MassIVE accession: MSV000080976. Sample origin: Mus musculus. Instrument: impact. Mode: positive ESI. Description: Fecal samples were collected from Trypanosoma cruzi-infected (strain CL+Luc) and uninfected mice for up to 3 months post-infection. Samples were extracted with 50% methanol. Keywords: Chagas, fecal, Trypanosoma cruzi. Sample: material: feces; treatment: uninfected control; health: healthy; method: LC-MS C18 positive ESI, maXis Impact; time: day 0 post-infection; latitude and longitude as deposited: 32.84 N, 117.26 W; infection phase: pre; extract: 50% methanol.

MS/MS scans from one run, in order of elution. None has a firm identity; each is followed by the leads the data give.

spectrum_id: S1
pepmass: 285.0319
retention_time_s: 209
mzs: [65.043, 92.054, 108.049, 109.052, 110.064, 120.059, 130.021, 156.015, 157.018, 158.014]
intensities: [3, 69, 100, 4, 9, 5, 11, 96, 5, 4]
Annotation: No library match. Formula candidates: C7H14N2O6PS+ (score 0.12, explains 83%).

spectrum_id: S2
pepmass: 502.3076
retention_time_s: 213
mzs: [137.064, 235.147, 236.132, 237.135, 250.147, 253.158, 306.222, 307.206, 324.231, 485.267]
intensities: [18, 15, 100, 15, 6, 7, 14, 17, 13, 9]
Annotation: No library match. Formula candidates: C22H50NO7P2+ (score 0.10, explains 88%).

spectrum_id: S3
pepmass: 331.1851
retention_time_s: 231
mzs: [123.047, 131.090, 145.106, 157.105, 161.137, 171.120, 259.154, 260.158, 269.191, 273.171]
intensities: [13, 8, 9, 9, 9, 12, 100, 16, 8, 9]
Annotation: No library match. Formula candidates: C19H27N2OS+ (score 0.15, explains 76%).

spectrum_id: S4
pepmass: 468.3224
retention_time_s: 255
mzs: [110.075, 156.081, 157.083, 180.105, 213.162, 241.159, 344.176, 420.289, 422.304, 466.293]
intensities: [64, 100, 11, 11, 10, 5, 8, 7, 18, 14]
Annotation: Ion formula probably C28H42N3O3+. This scan alone may not settle the call.

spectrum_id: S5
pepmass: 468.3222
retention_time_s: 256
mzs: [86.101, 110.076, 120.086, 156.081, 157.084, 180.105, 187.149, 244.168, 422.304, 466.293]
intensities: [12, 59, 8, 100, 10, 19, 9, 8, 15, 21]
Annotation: Ion formula probably C28H42N3O3+. This scan alone may not settle the call.

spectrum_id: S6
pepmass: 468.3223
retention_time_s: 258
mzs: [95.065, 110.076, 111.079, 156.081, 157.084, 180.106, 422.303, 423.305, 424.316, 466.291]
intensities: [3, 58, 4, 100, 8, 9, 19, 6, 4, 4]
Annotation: Tentatively CCC=CCC=CCC=CCC=CCC=CCCCCCC(=O)NC(Cc1ncc[nH]1)C(=O)O or a related isomer (C28H41N3O3, [M+H]+). This scan alone may not settle the call.
Possible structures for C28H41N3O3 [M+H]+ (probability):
CCC=CCC=CCC=CCC=CCC=CCCCCCC(=O)NC(Cc1ncc[nH]1)C(=O)O (21%)
none of these (79%)
Fragment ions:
156.081: C11H10N+

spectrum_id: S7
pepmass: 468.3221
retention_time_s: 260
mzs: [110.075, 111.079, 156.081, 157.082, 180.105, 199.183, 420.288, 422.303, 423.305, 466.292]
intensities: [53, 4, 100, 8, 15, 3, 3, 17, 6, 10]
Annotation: Tentatively CCC=CCC=CCC=CCC=CCC=CCCCCCC(=O)NC(Cc1ncc[nH]1)C(=O)O or a related isomer (C28H41N3O3, [M+H]+). This scan alone may not settle the call.
Possible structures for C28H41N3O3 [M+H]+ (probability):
CCC=CCC=CCC=CCC=CCC=CCCCCCC(=O)NC(Cc1ncc[nH]1)C(=O)O (21%)
none of these (79%)
Fragment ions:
156.081: C11H10N+

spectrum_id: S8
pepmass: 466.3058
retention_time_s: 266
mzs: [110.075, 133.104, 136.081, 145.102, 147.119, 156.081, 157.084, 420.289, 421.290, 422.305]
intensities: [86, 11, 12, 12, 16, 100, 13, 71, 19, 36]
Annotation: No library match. Formula: undetermined.

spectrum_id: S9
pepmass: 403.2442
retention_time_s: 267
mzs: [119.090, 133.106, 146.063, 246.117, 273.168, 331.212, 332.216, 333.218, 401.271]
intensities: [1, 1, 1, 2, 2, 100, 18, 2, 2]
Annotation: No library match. Formula candidates: C23H35N2O2S+ (score 0.14, explains 82%).

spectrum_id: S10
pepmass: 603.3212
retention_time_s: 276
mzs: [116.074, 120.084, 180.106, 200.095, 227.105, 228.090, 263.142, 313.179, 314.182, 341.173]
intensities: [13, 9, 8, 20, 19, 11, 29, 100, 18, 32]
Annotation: Ion formula probably C34H43N4O6+. This scan alone may not settle the call.
Fragment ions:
227.105: C10H15N2O4+
228.090: C10H14NO5+
263.142: C14H19N2O3+
341.173: C16H25N2O6+

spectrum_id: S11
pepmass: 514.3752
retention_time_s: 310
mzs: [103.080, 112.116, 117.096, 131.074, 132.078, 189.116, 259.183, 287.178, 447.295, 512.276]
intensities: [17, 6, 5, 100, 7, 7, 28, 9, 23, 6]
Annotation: Ion formula probably C28H52NO7+.

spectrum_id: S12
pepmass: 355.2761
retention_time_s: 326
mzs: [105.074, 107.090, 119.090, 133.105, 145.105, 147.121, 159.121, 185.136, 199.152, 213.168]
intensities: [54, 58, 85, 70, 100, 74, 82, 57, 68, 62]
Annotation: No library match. Formula candidates: C20H39N2OS+ (score 0.09, explains 86%).

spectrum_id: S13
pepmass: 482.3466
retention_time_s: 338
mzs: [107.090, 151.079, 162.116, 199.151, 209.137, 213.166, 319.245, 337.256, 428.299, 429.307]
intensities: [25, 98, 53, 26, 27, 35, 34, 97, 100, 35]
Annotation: Ion formula probably C27H48NO6+. This spectrum alone may not be enough to confirm it. Much of the strong signal is not assigned to this ion.

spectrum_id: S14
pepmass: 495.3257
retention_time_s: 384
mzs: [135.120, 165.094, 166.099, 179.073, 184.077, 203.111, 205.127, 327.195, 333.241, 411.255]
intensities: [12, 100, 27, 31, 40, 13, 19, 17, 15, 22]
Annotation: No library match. Formula: undetermined.

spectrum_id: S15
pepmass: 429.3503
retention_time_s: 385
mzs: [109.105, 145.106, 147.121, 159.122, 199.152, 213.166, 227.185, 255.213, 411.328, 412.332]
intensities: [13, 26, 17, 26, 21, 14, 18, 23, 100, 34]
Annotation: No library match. Formula: undetermined.

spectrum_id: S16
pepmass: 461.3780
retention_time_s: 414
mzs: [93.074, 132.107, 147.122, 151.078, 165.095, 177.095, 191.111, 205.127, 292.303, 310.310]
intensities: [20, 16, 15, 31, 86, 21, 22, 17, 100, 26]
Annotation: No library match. Formula: undetermined.

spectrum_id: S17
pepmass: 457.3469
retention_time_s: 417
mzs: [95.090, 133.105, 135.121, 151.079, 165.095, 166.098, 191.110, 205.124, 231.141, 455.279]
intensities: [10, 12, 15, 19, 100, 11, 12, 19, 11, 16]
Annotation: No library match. Formula candidates: C25H49N2O3S+ (score 0.09, explains 56%).

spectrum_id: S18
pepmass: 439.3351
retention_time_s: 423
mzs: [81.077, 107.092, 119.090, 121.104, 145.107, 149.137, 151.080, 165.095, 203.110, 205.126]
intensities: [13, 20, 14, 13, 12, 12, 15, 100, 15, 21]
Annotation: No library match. Formula: undetermined.

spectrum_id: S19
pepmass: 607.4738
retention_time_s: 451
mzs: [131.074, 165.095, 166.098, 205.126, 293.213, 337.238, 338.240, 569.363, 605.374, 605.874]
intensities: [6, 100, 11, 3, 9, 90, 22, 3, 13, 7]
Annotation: Ion formula probably C38H64NaO4+. This ion alone may not settle the call.

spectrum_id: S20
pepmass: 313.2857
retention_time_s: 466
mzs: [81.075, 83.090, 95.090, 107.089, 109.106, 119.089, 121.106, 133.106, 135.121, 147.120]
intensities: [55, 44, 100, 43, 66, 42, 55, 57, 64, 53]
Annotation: Ion formula probably C18H37N2O2+. This scan alone may not settle the call. Much of the strong signal is not assigned to this ion.

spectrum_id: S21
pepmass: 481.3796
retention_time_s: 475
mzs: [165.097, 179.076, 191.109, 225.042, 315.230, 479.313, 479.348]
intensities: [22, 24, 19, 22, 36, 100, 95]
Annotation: Likely siloxane background ion. This scan alone may not settle the call.

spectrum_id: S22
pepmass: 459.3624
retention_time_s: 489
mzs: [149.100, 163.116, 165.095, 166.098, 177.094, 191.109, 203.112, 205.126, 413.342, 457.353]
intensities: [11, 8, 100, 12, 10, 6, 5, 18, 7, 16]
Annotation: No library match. Formula candidates: C25H51N2O3S+ (score 0.09, explains 82%).

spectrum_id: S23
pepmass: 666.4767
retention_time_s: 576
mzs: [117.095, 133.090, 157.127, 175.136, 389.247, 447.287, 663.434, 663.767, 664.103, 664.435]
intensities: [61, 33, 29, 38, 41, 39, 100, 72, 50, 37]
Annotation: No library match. Formula: undetermined.

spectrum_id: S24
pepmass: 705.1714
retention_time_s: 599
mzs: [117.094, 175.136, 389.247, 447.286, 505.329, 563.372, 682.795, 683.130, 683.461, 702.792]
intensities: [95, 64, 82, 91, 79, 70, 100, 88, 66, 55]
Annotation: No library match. Formula: undetermined.

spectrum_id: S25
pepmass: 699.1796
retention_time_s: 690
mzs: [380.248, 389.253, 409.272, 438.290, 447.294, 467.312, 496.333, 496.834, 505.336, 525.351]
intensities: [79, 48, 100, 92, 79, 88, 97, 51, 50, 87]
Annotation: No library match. Formula: undetermined.

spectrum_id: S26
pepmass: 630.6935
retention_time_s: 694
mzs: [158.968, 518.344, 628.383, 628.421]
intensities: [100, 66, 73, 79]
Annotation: Likely inorganic or metal-containing ion. This scan alone may not settle the call.

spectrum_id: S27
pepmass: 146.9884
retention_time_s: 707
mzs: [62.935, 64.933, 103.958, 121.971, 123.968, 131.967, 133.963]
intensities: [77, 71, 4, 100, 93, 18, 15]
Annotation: Likely inorganic or metal-containing ion.

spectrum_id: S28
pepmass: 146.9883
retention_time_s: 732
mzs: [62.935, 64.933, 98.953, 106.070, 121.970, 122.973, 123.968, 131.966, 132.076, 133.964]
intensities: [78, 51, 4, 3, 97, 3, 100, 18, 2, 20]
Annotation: Likely inorganic or metal-containing ion.

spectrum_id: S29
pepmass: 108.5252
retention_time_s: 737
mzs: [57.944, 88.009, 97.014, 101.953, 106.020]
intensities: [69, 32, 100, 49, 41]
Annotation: Likely inorganic or metal-containing ion. This scan alone may not settle the call.

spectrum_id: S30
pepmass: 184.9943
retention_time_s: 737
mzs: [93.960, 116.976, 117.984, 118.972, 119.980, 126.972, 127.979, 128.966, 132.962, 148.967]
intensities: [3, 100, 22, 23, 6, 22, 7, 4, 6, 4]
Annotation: Likely inorganic or metal-containing ion.

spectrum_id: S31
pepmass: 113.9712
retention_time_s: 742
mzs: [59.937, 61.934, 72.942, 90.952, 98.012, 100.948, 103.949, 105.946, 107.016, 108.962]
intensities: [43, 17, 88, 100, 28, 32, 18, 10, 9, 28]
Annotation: Likely inorganic or metal-containing ion.

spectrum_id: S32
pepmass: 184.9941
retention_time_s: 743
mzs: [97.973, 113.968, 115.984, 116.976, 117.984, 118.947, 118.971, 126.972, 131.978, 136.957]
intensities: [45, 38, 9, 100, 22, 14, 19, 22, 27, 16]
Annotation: Likely inorganic or metal-containing ion.
